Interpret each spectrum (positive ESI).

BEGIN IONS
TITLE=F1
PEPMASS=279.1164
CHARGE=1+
157.089 33 C11H11N+•
158.092 3
170.097 5
171.104 11
172.076 31 C11H10NO+
173.080 3
264.093 45 C13H16N2O2S+•
265.096 6
279.117 100 C14H19N2O2S+ precursor
END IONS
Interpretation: [M+H]+ of C14H18N2O2S; a weak lead is 5-(dimethylamino)-N,N-dimethylnaphthalene-1-sulfonamide, CN(C)c1cccc2c(S(=O)(=O)N(C)C)cccc12 or something close to it. Retention 1501 s.
Structure candidates for C14H18N2O2S [M+H]+, most likely first: 5-(dimethylamino)-N,N-dimethylnaphthalene-1-sulfonamide, CN(C)c1cccc2c(S(=O)(=O)N(C)C)cccc12, p=18%; 5-(dimethylamino)-N-ethylnaphthalene-1-sulfonamide, CCNS(=O)(=O)c1cccc2c(N(C)C)cccc12, p=18%; none of these, p=64%

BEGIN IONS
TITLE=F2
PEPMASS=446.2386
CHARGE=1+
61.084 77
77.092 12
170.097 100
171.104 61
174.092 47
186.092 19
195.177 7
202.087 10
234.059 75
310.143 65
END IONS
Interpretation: No annotation. Retention 1501 s.

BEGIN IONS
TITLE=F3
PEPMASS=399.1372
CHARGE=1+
120.081 48 C8H10N+
157.089 22 C11H11N+•
170.097 66
171.104 27
172.076 71 C11H10NO+
174.092 100
186.092 20 C12H12NO+
202.086 27 C12H12NO2+
234.059 32 C12H12NO2S+
399.138 38 C21H23N2O4S+ precursor
END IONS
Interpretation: [M+H]+ of C21H22N2O4S; best candidate, uncertain: CN(C)c1cccc2c(S(=O)(=O)NC(Cc3ccccc3)C(=O)O)cccc12. Retention 1501 s.
Structure candidates for C21H22N2O4S [M+H]+, most likely first: CN(C)c1cccc2c(S(=O)(=O)NC(Cc3ccccc3)C(=O)O)cccc12, p=54%; none of these, p=46%

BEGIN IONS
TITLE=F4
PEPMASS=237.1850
83.086 58 C6H11+
93.071 40 C7H9+
97.102 42 C7H13+
121.102 43 C9H13+
149.024 52
161.012 70
161.133 44 C12H17+ (C3H8O2 lost)
163.039 100
163.148 51 C12H19+ (C3H6O2 lost)
179.023 40
END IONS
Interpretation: Ion formula C15H25O2+; adduct and structure open. Retention 1501 s.

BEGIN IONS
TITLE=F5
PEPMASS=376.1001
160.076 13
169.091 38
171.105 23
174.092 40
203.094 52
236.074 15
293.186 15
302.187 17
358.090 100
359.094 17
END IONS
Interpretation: Neutral losses: H2O to 358.090. Retention 1502 s.

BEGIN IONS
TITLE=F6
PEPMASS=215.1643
69.071 23 C5H9+
81.071 33 C6H9+
83.086 23 C6H11+
95.086 52 C7H11+
119.086 31 C9H11+ (C3H12O3 lost)
127.112 31 C8H15O+ (C4H8O2 lost)
137.133 24 C10H17+ (C2H6O3 lost)
141.001 21
161.133 43 C12H17+ (3 H2O lost)
179.994 100
END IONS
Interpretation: Ion C12H23O3+, likely [M+H]+ of C12H22O3; structure open. Retention 1502 s.

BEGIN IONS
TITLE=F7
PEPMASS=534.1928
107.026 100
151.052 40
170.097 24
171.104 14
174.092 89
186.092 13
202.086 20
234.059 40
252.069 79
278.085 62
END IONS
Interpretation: No annotation. Retention 1502 s.

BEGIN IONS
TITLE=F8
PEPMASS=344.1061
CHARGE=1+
83.061 83 C4H7N2+
170.097 54
171.104 25
174.092 69
203.094 22 C12H13NO2+•
234.059 16 C12H12NO2S+
240.233 31
261.070 100 C13H13N2O2S+ (C4H5NO lost)
262.071 35
308.085 27
END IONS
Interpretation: Ion formula probably C17H18N3O3S+. Another ion of the same compound would help confirm this. Retention 1502 s.

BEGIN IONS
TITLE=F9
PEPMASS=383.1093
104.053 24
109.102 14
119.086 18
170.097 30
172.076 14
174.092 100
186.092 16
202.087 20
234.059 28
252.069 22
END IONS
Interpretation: By mass alone: 119.086 C9H11+, 109.102 C8H13+. Tentative formulas, best first: C17H23N2O4S2+, score 0.46. Retention 1503 s.

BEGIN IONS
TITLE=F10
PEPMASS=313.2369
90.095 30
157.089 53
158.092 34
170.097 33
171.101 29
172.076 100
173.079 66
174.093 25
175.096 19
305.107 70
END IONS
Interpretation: Unknown. Retention 1503 s.

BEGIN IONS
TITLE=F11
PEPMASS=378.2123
132.081 7
160.076 14 C10H10NO+
170.097 14
171.105 100
172.107 10
174.092 30
175.099 7
203.094 51 C12H13NO2+•
299.153 8
363.114 21
END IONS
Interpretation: Ion formula probably C17H32NO8+. This scan alone may not settle the call. Retention 1503 s.

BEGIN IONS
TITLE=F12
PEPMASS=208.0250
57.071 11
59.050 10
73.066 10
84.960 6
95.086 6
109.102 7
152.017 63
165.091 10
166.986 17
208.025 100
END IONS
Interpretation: Not annotated. Retention 1504 s.

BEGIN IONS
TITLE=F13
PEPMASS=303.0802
156.081 17 C11H10N+
157.089 59 C11H11N+•
160.076 28 C10H10NO+
170.097 52
171.105 100
172.076 100 C11H10NO+
174.092 75
203.094 74 C12H13NO2+•
234.059 22 C12H12NO2S+ (C3H3NO lost)
303.081 75 C15H15N2O3S+ precursor
END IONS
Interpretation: Ion C15H15N2O3S+, likely [M+H]+ of C15H14N2O3S; structure open. Retention 1504 s.

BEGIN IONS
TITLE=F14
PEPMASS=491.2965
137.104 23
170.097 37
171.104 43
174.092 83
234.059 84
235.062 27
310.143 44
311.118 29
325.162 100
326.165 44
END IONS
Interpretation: No confident match or formula. Retention 1504 s.

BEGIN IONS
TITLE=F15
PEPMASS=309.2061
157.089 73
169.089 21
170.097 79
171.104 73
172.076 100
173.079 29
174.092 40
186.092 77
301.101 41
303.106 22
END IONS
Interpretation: Unassigned. Retention 1504 s.

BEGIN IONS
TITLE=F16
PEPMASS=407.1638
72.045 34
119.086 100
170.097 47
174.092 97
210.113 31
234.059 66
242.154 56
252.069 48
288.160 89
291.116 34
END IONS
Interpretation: By mass alone: 119.086 C9H11+, 72.045 C3H6NO+. Tentative formulas, best first: C20H27N2O5S+, score 0.40. Retention 1504 s.

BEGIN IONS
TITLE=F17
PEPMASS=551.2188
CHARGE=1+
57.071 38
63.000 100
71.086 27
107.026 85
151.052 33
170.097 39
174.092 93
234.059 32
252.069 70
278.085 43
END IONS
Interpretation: By mass alone: 71.086 C5H11+, 57.071 C4H9+. Retention 1504 s.

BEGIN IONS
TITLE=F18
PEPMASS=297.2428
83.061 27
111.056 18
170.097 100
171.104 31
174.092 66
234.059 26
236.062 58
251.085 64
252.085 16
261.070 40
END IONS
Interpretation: Ion formula probably C18H33O3+. Much of the strong signal is not assigned to this ion. Retention 1505 s.

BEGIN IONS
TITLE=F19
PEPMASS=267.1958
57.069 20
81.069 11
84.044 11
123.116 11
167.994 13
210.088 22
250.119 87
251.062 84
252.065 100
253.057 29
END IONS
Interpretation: No annotation. Retention 1505 s.

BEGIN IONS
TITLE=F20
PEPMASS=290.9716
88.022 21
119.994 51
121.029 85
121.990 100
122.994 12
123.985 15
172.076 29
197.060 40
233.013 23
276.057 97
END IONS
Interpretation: No annotation. Retention 1505 s.

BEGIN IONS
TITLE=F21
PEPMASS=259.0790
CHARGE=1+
57.071 10 C4H9+
69.071 11 C5H9+
95.086 10 C7H11+
109.102 10
165.070 11 C13H9+ (C2H6O2S lost)
167.086 10 C13H11+ (C2H4O2S lost)
180.094 45 C14H12+•
195.117 27 C15H15+ (O2S lost)
210.104 18 C15H14O+•
259.079 100 C15H15O2S+ precursor
END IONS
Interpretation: Ion formula probably C15H15O2S+. Retention 1505 s.

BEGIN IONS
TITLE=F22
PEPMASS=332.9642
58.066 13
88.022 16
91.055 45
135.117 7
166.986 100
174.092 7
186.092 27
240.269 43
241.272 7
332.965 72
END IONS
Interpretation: The ion at 166.986 would be the monomer if this is a proton-bound dimer. By mass alone: 91.055 C7H7+, 58.066 C3H8N+. Retention 1505 s.

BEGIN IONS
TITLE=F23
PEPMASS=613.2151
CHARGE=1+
84.081 24 C5H10N+
169.089 51 C12H11N+•
170.097 100
171.104 18
172.076 20 C11H10NO+
174.092 55
186.092 26 C12H12NO+
234.059 45 C12H12NO2S+
235.067 22 C10H11N4OS+
317.132 49
END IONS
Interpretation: [M+H]+ of C30H36N4O6S2; best candidate, uncertain: CN(C)c1cccc2c(S(=O)(=O)NCCCCC(NS(=O)(=O)c3cccc4c(N(C)C)cccc34)C(=O)O)cccc12. Retention 1506 s.
Structure candidates for C30H36N4O6S2 [M+H]+, most likely first: CN(C)c1cccc2c(S(=O)(=O)NCCCCC(NS(=O)(=O)c3cccc4c(N(C)C)cccc34)C(=O)O)cccc12, p=56%; none of these, p=44%

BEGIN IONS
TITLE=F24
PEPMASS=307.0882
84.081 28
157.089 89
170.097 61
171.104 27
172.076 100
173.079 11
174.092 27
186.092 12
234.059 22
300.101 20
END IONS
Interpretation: By mass alone: 84.081 C5H10N+. Retention 1506 s.

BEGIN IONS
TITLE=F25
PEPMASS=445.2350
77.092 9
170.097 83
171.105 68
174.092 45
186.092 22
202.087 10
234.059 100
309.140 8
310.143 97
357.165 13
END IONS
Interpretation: Unassigned. Retention 1506 s.

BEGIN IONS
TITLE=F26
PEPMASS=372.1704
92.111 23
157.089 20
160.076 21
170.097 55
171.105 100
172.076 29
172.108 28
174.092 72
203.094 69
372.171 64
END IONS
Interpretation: No annotation. Retention 1506 s.

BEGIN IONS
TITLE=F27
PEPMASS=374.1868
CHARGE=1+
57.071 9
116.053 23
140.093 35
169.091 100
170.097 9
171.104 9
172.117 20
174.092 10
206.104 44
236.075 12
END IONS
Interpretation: Ion formula probably C23H24N3O2+. Much of the strong signal is not assigned to this ion. Retention 1506 s.

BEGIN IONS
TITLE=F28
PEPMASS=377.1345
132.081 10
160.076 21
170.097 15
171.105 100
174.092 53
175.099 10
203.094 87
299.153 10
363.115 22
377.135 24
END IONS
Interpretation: Tentative formulas, best first: C18H21N2O7+, score 0.66. If right, neutral C18H20N2O7, [M+H]+. Under C18H21N2O7+: fragments: 160.076 C10H10NO+, 132.081 C9H10N+. Retention 1506 s.

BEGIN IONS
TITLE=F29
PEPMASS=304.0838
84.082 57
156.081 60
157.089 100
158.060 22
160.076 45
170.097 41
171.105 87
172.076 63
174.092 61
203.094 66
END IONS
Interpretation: Ion formula probably C15H15N2O3S+. The selected precursor is its M+1 isotope peak. Retention 1506 s.

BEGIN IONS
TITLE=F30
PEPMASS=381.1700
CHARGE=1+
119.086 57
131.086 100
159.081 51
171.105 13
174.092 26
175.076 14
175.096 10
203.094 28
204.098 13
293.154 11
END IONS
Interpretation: By mass alone: 131.086 C10H11+, 119.086 C9H11+. Tentative formulas, best first: C15H29N2O7S+, score 0.29. Retention 1506 s.

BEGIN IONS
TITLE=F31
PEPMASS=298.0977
83.061 31 C4H7N2+
111.056 21 C5H7N2O+
170.097 100
171.104 29
172.076 31 C9H8N4+•
174.092 75
234.059 29 C10H10N4OS+•
236.062 44 C9H10N5OS+ (C2H6O2 lost)
251.085 53 C10H13N5OS+•
261.070 42 C11H11N5OS+•
END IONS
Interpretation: Ion formula probably C11H16N5O3S+. This spectrum alone may not be enough to confirm it. Retention 1507 s.
Structure candidates for C11H15N5O3S [M+H]+, most likely first: 5'-methylthioadenosine, CSCC1OC(n2cnc3c(N)ncnc32)C(O)C1O, p=25%; none of these, p=75%

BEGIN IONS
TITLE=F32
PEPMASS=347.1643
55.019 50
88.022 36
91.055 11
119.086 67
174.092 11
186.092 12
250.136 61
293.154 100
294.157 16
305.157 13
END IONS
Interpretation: Tentative formulas, best first: C15H27N2O5S+, score 0.83. If right, neutral C15H26N2O5S, [M+H]+. Under C15H27N2O5S+: peaks explained: 293.154 C12H25N2O4S+, 186.092 C12H12NO+, 119.086 C9H11+, 91.055 C7H7+, 88.022 C3H6NS+, 55.019 C3H3O+. Retention 1507 s.

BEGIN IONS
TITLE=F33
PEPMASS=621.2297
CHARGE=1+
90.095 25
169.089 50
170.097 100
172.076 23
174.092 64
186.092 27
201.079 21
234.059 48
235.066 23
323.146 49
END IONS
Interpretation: No confident match or formula. Retention 1507 s.

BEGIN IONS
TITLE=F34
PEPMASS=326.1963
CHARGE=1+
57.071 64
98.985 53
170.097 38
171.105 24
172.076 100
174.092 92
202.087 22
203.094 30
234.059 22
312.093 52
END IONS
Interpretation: Tentative formulas, best first: C17H28NO5+, score 0.52. Under C17H28NO5+: assigned ions: 172.076 C11H10NO+, 57.071 C4H9+. Retention 1508 s.

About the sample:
Source given for the study: environmental samples
Method: amino acid targeted analysis
Material: fracking fluid
Data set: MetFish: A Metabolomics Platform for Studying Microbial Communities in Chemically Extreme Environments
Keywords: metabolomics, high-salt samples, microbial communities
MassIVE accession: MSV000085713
